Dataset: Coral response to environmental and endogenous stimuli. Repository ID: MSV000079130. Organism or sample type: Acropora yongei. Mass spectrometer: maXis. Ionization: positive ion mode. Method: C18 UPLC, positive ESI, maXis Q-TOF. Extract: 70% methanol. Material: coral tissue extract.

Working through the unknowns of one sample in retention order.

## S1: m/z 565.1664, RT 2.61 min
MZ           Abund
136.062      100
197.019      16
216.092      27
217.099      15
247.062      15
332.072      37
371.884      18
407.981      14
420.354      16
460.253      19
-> Ion formula probably C20H26N10O8P+.
Chance of each structure for C20H25N10O8P [M+H]+: dApdA, Nc1ncnc2c1ncn2C1CC(O)C(COP(=O)(O)OC2CC(n3cnc4c(N)ncnc43)OC2CO)O1 20%; Nc1ncnc2c1ncn2C1CC(O)C(COP(=O)(O)OCC2OC(n3cnc4c(N)ncnc43)CC2O)O1 9%; Nc1ncnc2c1ncn2C1CC(O)C(COP(=O)(O)OC2CC(CO)OC2n2cnc3c(N)ncnc32)O1 8%; Cc1cn(C2CC(N=[N+]=[N-])C(COP(=O)(O)OCC3CCC(n4cnc5c(N)ncnc54)O3)O2)c(=O)[nH]c1=O 3%; other 60%

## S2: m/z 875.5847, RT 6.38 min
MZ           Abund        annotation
107.970      3
198.054      3
266.283      6            C18H36N+
284.293      5            C18H38NO+
395.254      4
420.285      12
421.291      3
438.297      100
439.303      23
440.303      8
-> Ion formula probably C42H89N2O12P2+. This ion alone may not settle the call.

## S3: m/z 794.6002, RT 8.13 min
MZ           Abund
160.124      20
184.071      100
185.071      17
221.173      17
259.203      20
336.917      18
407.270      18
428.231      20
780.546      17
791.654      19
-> Ion formula probably C46H85NO7P+. This scan alone may not settle the call. Much of the strong signal is not assigned to this ion.

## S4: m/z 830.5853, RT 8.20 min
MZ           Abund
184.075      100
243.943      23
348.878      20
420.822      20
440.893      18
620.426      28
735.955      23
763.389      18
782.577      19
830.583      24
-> Ion formula probably C45H85NO10P+.

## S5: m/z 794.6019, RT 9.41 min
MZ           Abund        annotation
124.995      10
136.082      11
184.074      100
185.081      10           C9H13O4+
200.949      11
226.948      14
452.836      10
572.745      10
723.518      12
794.607      19           C46H85NO7P+ (precursor)
-> C46H85NO7P+; most likely C46H84NO7P as [M+H]+. No structure assigned. Likely class: Glycerophospholipids.
